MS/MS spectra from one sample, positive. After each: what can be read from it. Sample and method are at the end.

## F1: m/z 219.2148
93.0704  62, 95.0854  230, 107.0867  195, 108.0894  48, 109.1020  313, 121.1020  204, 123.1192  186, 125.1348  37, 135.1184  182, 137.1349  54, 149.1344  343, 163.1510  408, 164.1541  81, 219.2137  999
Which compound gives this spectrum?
Precursor loses C4H8 to 163.1510. Fragments with one fitting formula: 135.1184 C10H15+. RT 17.9 min.

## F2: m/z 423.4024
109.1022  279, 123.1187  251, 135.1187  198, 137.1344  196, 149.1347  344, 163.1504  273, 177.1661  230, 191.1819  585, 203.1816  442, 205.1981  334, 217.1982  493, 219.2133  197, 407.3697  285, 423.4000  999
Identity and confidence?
Ion formula probably C31H51+. This scan alone may not settle the call. Much of the strong signal is not assigned to this ion. RT 17.9 min.

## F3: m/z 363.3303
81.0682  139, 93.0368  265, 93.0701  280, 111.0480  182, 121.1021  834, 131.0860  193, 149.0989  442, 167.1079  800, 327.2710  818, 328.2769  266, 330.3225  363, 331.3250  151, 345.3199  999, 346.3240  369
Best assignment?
Precursor loses H2O to 345.3199. Fragments with one fitting formula: 121.1021 C9H13+. RT 17.9 min.

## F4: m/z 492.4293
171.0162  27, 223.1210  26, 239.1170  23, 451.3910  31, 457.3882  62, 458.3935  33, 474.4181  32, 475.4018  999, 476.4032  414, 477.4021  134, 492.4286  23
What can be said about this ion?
Precursor loses NH3 to 475.4018. Formula candidates: C27H58NO6+ (89% of fragment height). If C27H58NO6+: fragment formulas: 475.4018 C27H55O6+, 457.3882 C27H53O5+. RT 17.9 min.

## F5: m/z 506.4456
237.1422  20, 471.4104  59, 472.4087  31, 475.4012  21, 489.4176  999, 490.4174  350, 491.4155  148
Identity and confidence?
Precursor loses NH3 to 489.4176. Formula candidates: C28H60NO6+ (88% of fragment height). RT 17.9 min.

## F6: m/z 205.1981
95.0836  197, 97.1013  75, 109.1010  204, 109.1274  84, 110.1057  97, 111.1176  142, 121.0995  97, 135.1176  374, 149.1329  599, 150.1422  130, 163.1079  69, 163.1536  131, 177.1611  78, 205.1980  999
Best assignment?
Fragments with one fitting formula: 135.1176 C10H15+, 111.1176 C8H15+. RT 17.9 min.

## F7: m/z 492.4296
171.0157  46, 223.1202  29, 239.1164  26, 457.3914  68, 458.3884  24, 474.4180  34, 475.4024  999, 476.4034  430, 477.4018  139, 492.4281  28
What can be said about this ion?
Precursor loses NH3 to 475.4024. Formula candidates: C27H58NO6+ (88% of fragment height). If C27H58NO6+: main product ions: 475.4024 C27H55O6+, 457.3914 C27H53O5+. RT 18.0 min.

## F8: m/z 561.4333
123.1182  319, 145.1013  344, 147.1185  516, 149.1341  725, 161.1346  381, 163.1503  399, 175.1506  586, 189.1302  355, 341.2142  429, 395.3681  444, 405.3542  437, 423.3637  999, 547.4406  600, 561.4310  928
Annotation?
Fragments with one fitting formula: 123.1182 C9H15+. RT 18.0 min.

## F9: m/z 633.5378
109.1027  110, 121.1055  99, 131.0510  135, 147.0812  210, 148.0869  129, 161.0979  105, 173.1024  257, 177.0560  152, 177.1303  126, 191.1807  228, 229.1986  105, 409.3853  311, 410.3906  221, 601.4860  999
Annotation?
Ion formula probably C40H73O5+. This scan alone may not settle the call. Much of the strong signal is not assigned to this ion. RT 18.0 min.

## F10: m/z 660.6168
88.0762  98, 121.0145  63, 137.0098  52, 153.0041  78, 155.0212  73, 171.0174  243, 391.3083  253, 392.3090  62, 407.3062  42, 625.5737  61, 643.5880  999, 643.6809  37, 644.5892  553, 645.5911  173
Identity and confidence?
Precursor loses NH3 to 643.5880. Formula candidates: C39H82NO6+ (94% of fragment height). If C39H82NO6+: main product ions: 643.5880 C39H79O6+, 625.5737 C39H77O5+, 391.3083 C21H43O6+, 121.0145 C3H5O5+. RT 18.0 min.

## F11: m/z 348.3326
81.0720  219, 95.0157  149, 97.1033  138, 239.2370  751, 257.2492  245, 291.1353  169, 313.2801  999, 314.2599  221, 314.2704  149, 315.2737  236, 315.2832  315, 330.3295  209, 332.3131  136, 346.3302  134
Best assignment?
Not annotated. RT 18.0 min.

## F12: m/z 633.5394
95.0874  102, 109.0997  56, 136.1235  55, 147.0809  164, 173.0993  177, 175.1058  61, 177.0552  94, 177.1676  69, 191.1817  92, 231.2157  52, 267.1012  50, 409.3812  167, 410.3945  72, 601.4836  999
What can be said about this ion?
Ion formula C40H73O5+; adduct and structure open. This scan alone may not settle the call. Much of the strong signal is not assigned to this ion. RT 18.0 min.

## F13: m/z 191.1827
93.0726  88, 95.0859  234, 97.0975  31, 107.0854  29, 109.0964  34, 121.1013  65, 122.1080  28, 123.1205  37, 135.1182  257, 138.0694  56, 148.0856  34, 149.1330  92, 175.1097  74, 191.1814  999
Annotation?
Precursor loses C5H8 to 123.1205. Fragments with one fitting formula: 135.1182 C10H15+. RT 18.0 min.

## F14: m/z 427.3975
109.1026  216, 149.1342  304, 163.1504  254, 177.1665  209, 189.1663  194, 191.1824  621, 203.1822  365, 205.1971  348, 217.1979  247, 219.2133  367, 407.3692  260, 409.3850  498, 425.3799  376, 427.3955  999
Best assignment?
Ion formula probably C30H51O+. This scan alone may not settle the call. RT 18.0 min.

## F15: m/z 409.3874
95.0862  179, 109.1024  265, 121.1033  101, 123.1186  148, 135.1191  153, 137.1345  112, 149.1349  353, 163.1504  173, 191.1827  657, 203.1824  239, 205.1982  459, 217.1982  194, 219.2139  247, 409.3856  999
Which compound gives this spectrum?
Ion formula probably C30H49+. This scan alone may not settle the call. Much of the strong signal is not assigned to this ion. RT 18.0 min.

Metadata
MS platform: Maxis II q-TOF
Study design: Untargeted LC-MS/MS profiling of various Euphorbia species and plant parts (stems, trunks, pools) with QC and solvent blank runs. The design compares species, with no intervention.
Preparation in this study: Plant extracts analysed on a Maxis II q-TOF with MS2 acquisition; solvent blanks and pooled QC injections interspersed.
Run type: pooled QC
Dataset: Various plant parts
Tags: Euphorbia, LC-MS
Repository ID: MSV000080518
